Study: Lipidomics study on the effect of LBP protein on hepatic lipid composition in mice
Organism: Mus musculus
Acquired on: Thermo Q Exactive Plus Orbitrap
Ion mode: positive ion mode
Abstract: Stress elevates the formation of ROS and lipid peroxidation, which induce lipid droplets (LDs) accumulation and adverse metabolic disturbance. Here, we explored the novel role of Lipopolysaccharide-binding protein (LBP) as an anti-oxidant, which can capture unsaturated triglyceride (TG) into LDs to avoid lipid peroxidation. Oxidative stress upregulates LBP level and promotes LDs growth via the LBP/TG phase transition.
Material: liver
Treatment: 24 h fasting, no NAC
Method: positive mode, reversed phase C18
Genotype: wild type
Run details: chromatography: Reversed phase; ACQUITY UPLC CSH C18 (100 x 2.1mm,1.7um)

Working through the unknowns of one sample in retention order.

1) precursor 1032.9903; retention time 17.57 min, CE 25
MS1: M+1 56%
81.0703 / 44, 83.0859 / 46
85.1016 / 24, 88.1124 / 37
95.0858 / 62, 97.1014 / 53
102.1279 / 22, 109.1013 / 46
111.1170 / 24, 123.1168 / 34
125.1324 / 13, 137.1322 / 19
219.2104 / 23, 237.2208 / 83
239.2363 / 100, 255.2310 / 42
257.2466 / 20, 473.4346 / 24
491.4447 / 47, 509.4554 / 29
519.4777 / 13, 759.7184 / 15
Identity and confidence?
Small ions: 137.1322 C10H17+, 125.1324 C9H17+, 123.1168 C9H15+, 111.1170 C8H15+, 109.1013 C8H13+, 102.1279 C6H16N+, 97.1014 C7H13+, 95.0858 C7H11+, 88.1124 C5H14N+, 85.1016 C6H13+, 83.0859 C6H11+, 81.0703 C6H9+. No confident formula. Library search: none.

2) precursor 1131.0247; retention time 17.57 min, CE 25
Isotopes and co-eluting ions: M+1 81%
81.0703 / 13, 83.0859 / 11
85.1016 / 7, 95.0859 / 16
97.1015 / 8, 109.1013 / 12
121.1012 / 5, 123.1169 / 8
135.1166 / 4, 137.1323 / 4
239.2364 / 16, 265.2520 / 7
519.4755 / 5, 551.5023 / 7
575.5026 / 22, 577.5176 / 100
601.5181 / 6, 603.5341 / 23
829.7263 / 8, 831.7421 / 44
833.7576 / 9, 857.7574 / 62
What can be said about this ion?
Ion C71H136NO8+, likely [M+NH4]+ of C71H132O8; structure open.
Peak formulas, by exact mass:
- 857.7574 = C55H101O6+
- 833.7576 = C53H101O6+
- 831.7421 = C53H99O6+
- 829.7263 = C53H97O6+
- 265.2520 = C18H33O+
- 239.2364 = C16H31O+
- 137.1323 = C10H17+
- 135.1166 = C10H15+
- 123.1169 = C9H15+
- 121.1012 = C9H13+
- 109.1013 = C8H13+
- 97.1015 = C7H13+
- 95.0859 = C7H11+
- 85.1016 = C6H13+
- 83.0859 = C6H11+
- 81.0703 = C6H9+

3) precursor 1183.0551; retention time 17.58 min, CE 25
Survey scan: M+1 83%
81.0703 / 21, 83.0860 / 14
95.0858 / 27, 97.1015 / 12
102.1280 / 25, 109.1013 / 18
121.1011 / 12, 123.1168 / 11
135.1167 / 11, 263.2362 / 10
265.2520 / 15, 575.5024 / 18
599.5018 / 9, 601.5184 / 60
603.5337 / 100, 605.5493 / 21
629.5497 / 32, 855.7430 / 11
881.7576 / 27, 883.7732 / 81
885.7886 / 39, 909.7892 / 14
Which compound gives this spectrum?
Small ions: 135.1167 C10H15+, 123.1168 C9H15+, 121.1011 C9H13+, 109.1013 C8H13+, 102.1280 C6H16N+, 97.1015 C7H13+, 95.0858 C7H11+, 83.0860 C6H11+, 81.0703 C6H9+. No confident formula. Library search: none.

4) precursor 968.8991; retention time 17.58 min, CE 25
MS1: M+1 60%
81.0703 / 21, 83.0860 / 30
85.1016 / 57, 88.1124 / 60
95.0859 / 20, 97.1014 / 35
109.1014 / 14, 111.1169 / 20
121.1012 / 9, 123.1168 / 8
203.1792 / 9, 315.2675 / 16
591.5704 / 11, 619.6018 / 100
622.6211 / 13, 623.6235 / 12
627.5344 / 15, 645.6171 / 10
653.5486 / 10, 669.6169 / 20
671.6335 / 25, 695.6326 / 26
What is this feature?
Ion formula probably C63H118NO5+. A better scan would help confirm this.
Peak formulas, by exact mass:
- 695.6326 = C47H83O3+
- 671.6335 = C45H83O3+
- 669.6169 = C45H81O3+
- 645.6171 = C43H81O3+
- 627.5344 = C41H71O4+
- 619.6018 = C41H79O3+
- 591.5704 = C39H75O3+
- 315.2675 = C22H35O+
- 203.1792 = C15H23+
- 123.1168 = C9H15+
- 121.1012 = C9H13+
- 111.1169 = C8H15+
- 109.1014 = C8H13+
- 97.1014 = C7H13+
- 95.0859 = C7H11+
- 85.1016 = C6H13+
- 83.0860 = C6H11+
- 81.0703 = C6H9+

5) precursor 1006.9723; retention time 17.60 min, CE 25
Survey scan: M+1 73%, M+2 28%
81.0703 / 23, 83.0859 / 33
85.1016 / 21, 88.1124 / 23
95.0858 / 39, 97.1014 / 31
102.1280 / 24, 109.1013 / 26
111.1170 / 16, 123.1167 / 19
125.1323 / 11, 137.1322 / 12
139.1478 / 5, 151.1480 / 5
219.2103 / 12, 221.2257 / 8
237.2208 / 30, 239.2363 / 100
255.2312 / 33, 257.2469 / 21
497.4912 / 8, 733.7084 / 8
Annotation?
Ion formula probably C64H128NO6+.
Peak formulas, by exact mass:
- 733.7084 = C48H93O4+
- 257.2469 = C16H33O2+
- 255.2312 = C16H31O2+
- 239.2363 = C16H31O+
- 237.2208 = C16H29O+
- 219.2103 = C16H27+
- 151.1480 = C11H19+
- 139.1478 = C10H19+
- 137.1322 = C10H17+
- 125.1323 = C9H17+
- 123.1167 = C9H15+
- 111.1170 = C8H15+
- 109.1013 = C8H13+
- 97.1014 = C7H13+
- 95.0858 = C7H11+
- 85.1016 = C6H13+
- 83.0859 = C6H11+
- 81.0703 = C6H9+

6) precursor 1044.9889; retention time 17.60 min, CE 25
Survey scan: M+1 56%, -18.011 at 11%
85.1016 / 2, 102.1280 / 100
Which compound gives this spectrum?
Ion formula probably C67H130NO6+.

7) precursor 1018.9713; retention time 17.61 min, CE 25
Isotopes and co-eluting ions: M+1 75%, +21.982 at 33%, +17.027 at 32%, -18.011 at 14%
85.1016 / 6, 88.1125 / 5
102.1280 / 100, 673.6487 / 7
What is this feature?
Ion formula probably C65H128NO6+.
Peak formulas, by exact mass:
- 673.6487 = C45H85O3+
- 85.1016 = C6H13+

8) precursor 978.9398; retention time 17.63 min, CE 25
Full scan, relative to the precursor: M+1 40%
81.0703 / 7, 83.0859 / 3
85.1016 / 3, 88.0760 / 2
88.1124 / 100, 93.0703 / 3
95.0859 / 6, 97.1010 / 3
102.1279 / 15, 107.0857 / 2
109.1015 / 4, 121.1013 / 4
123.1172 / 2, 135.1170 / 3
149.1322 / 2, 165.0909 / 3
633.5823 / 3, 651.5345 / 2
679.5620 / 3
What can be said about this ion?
Composition C62H124NO6+; not identified further. Class: Glycerolipids. A better scan would help confirm this.
Peak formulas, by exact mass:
- 109.1015 = C8H13+
- 95.0859 = C7H11+
- 81.0703 = C6H9+

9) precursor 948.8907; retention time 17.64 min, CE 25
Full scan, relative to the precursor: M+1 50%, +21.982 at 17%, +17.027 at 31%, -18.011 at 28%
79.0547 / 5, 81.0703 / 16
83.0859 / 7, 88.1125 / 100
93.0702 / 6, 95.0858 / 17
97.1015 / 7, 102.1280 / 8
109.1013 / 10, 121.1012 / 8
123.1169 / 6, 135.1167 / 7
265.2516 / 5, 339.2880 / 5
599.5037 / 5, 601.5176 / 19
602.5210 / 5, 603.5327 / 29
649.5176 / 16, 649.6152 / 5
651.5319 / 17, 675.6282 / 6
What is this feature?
Ion formula probably C60H118NO6+. Class: Glycerolipids. A better scan would help confirm this.
Peak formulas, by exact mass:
- 675.6282 = C44H83O4+
- 649.6152 = C42H81O4+
- 135.1167 = C10H15+
- 123.1169 = C9H15+
- 121.1012 = C9H13+
- 109.1013 = C8H13+
- 97.1015 = C7H13+
- 95.0858 = C7H11+
- 93.0702 = C7H9+
- 83.0859 = C6H11+
- 81.0703 = C6H9+
- 79.0547 = C6H7+

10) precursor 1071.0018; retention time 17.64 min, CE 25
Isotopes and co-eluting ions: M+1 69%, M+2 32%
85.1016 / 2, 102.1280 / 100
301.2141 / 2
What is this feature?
Ion formula probably C69H132NO6+.

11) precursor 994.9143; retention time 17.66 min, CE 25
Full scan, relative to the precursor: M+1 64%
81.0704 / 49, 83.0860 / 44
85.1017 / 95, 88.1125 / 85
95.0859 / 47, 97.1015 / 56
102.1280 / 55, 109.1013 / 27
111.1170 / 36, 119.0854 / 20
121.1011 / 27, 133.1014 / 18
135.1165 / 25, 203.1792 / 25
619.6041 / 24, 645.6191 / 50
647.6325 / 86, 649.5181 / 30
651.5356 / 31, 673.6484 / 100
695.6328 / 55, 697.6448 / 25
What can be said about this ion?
Ion formula probably C65H120NO5+.
Peak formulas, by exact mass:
- 695.6328 = C47H83O3+
- 673.6484 = C45H85O3+
- 647.6325 = C43H83O3+
- 645.6191 = C43H81O3+
- 619.6041 = C41H79O3+
- 203.1792 = C15H23+
- 135.1165 = C10H15+
- 133.1014 = C10H13+
- 121.1011 = C9H13+
- 119.0854 = C9H11+
- 111.1170 = C8H15+
- 109.1013 = C8H13+
- 97.1015 = C7H13+
- 95.0859 = C7H11+
- 85.1017 = C6H13+
- 83.0860 = C6H11+
- 81.0704 = C6H9+

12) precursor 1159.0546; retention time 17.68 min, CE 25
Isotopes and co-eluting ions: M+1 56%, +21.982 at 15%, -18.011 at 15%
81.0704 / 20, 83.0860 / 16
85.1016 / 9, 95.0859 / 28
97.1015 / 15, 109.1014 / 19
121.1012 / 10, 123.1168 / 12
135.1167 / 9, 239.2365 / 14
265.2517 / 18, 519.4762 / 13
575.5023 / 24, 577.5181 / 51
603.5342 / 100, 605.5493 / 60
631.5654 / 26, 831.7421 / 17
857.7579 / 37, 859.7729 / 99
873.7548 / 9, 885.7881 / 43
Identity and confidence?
Composition C73H140NO8+; not identified further.
Peak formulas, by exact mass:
- 885.7881 = C57H105O6+
- 873.7548 = C55H101O7+
- 859.7729 = C55H103O6+
- 857.7579 = C55H101O6+
- 831.7421 = C53H99O6+
- 519.4762 = C34H63O3+
- 239.2365 = C16H31O+
- 135.1167 = C10H15+
- 123.1168 = C9H15+
- 121.1012 = C9H13+
- 109.1014 = C8H13+
- 97.1015 = C7H13+
- 95.0859 = C7H11+
- 85.1016 = C6H13+
- 83.0860 = C6H11+
- 81.0704 = C6H9+

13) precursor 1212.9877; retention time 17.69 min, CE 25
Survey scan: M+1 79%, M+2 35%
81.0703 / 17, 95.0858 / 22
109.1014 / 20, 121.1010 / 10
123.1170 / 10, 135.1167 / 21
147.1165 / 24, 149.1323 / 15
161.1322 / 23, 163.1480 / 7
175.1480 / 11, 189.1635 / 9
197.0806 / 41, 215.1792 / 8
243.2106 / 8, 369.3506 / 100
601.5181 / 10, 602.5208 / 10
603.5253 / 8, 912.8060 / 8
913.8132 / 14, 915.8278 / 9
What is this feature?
Small ions: 163.1480 C12H19+, 161.1322 C12H17+, 149.1323 C11H17+, 147.1165 C11H15+, 135.1167 C10H15+, 123.1170 C9H15+, 121.1010 C9H13+, 109.1014 C8H13+, 95.0858 C7H11+, 81.0703 C6H9+. No confident formula. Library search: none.

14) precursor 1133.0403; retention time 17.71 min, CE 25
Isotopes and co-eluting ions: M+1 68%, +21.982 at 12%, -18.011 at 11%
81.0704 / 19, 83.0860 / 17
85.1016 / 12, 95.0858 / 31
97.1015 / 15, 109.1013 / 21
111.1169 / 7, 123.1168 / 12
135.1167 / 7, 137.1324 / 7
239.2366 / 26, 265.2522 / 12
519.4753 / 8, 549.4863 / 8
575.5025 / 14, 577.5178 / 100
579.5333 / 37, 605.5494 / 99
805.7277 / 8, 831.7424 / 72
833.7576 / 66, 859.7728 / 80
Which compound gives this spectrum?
Ion formula probably C71H138NO8+.
Candidates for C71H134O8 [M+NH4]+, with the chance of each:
- CCCCCCCCC=CCCCCCCCC(=O)OCC(COC(=O)CCCCCCCCCCCCCCC)OC(=O)CCCCCCCCCCC(CCCCCC)OC(=O)CCCCCCCCCCCCCCC (0.15)
- CCCCCCCCC=CCCCCCCCC(=O)OCC(COC(=O)CCCCCCCCCCCCCCCCC)OC(=O)CCCCCCCCC(CCCCCC)OC(=O)CCCCCCCCCCCCCCC (0.07)
- CCCCCCCCC=CCCCCCCCC(=O)OCC(COC(=O)CCCCCCCCCCCCCCC)OC(=O)CCCCCCCC(CCCCCCCCC)OC(=O)CCCCCCCCCCCCCCC (0.04)
- something else (0.74)
Peak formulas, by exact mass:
- 859.7728 = C55H103O6+
- 833.7576 = C53H101O6+
- 831.7424 = C53H99O6+
- 805.7277 = C51H97O6+
- 265.2522 = C18H33O+
- 239.2366 = C16H31O+
- 137.1324 = C10H17+
- 135.1167 = C10H15+
- 123.1168 = C9H15+
- 111.1169 = C8H15+
- 109.1013 = C8H13+
- 97.1015 = C7H13+
- 95.0858 = C7H11+
- 85.1016 = C6H13+
- 83.0860 = C6H11+
- 81.0704 = C6H9+

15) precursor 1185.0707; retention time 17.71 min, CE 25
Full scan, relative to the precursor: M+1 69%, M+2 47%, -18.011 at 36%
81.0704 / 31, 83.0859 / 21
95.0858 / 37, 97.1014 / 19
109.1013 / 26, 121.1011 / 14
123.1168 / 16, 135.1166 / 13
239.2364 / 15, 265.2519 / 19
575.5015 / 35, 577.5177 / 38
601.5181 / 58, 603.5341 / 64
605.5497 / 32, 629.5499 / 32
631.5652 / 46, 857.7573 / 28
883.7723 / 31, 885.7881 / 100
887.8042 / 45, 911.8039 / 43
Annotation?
Small ions: 135.1166 C10H15+, 123.1168 C9H15+, 121.1011 C9H13+, 109.1013 C8H13+, 97.1014 C7H13+, 95.0858 C7H11+, 83.0859 C6H11+, 81.0704 C6H9+. No confident formula. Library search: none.

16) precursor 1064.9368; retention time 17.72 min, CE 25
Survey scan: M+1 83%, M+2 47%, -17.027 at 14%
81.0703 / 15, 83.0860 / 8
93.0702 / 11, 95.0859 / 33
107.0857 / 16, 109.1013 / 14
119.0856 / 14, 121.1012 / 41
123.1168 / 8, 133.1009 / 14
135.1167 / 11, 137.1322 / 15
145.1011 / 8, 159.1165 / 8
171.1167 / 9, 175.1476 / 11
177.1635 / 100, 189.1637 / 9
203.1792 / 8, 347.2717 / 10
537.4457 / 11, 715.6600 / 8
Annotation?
Small ions: 171.1167 C13H15+, 159.1165 C12H15+, 145.1011 C11H13+, 137.1322 C10H17+, 135.1167 C10H15+, 133.1009 C10H13+, 123.1168 C9H15+, 121.1012 C9H13+, 119.0856 C9H11+, 109.1013 C8H13+, 107.0857 C8H11+, 95.0859 C7H11+, 93.0702 C7H9+, 83.0860 C6H11+, 81.0703 C6H9+. No confident formula. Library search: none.

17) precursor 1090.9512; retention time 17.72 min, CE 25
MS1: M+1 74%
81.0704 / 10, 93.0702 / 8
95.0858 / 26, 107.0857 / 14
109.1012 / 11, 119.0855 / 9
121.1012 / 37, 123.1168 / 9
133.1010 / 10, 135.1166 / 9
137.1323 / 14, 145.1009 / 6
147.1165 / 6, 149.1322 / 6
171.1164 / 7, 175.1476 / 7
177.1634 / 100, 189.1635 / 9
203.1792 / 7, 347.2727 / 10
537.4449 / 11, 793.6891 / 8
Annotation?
Small ions: 171.1164 C13H15+, 149.1322 C11H17+, 147.1165 C11H15+, 145.1009 C11H13+, 137.1323 C10H17+, 135.1166 C10H15+, 133.1010 C10H13+, 123.1168 C9H15+, 121.1012 C9H13+, 119.0855 C9H11+, 109.1012 C8H13+, 107.0857 C8H11+, 95.0858 C7H11+, 93.0702 C7H9+, 81.0704 C6H9+. No confident formula. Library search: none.

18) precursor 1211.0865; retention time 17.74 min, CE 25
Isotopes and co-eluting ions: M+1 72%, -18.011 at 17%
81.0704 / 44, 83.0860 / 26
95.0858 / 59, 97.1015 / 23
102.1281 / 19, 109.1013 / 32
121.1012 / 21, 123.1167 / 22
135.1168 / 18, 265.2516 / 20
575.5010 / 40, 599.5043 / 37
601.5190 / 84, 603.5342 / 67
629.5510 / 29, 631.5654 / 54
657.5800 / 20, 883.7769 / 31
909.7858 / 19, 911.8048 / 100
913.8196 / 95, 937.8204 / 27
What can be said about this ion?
Ion C77H144NO8+, likely [M+NH4]+ of C77H140O8; structure open.
Peak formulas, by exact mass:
- 937.8204 = C61H109O6+
- 913.8196 = C59H109O6+
- 911.8048 = C59H107O6+
- 883.7769 = C57H103O6+
- 135.1168 = C10H15+
- 123.1167 = C9H15+
- 121.1012 = C9H13+
- 109.1013 = C8H13+
- 97.1015 = C7H13+
- 95.0858 = C7H11+
- 83.0860 = C6H11+
- 81.0704 = C6H9+

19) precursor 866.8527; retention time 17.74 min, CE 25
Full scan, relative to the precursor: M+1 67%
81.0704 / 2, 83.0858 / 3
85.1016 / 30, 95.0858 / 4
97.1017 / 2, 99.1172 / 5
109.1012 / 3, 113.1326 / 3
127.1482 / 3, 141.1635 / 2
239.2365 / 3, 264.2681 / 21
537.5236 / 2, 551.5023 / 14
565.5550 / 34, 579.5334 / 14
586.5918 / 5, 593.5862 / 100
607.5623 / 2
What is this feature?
Ion formula probably C55H112NO5+.
Peak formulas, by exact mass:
- 593.5862 = C39H77O3+
- 565.5550 = C37H73O3+
- 264.2681 = C18H34N+
- 99.1172 = C7H15+
- 85.1016 = C6H13+

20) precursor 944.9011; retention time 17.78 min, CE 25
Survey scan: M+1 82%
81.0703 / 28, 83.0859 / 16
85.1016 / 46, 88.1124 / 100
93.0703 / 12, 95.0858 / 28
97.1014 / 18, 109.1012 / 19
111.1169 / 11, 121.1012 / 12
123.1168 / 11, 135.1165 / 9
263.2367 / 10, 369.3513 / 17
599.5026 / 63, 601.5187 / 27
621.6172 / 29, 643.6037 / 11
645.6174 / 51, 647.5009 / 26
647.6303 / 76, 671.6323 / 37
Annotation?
Ion formula probably C61H118NO5+.
Peak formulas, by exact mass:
- 671.6323 = C45H83O3+
- 645.6174 = C43H81O3+
- 643.6037 = C43H79O3+
- 621.6172 = C41H81O3+
- 369.3513 = C27H45+
- 263.2367 = C18H31O+
- 135.1165 = C10H15+
- 123.1168 = C9H15+
- 121.1012 = C9H13+
- 111.1169 = C8H15+
- 109.1012 = C8H13+
- 97.1014 = C7H13+
- 95.0858 = C7H11+
- 93.0703 = C7H9+
- 85.1016 = C6H13+
- 83.0859 = C6H11+
- 81.0703 = C6H9+

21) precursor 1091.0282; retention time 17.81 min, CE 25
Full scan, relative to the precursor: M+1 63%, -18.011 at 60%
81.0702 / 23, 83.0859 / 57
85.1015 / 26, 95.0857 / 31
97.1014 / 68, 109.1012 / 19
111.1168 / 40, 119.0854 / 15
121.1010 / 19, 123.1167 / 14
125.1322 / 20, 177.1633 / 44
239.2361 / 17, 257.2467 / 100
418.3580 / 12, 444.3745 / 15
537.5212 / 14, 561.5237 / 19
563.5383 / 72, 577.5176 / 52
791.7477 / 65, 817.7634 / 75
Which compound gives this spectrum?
Small ions: 125.1322 C9H17+, 123.1167 C9H15+, 121.1010 C9H13+, 119.0854 C9H11+, 111.1168 C8H15+, 109.1012 C8H13+, 97.1014 C7H13+, 95.0857 C7H11+, 85.1015 C6H13+, 83.0859 C6H11+, 81.0702 C6H9+. No confident formula. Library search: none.

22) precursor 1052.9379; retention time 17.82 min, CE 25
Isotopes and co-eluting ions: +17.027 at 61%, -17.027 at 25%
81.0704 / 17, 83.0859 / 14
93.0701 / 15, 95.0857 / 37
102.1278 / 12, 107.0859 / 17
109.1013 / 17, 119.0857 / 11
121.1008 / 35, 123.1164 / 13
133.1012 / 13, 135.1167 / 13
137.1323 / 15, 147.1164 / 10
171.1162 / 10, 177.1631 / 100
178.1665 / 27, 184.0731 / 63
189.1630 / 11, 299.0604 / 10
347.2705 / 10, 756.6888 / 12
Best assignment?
Small ions: 147.1164 C11H15+, 137.1323 C10H17+, 135.1167 C10H15+, 133.1012 C10H13+, 123.1164 C9H15+, 121.1008 C9H13+, 119.0857 C9H11+, 109.1013 C8H13+, 107.0859 C8H11+, 102.1278 C6H16N+, 95.0857 C7H11+, 93.0701 C7H9+, 83.0859 C6H11+, 81.0704 C6H9+. No confident formula. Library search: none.
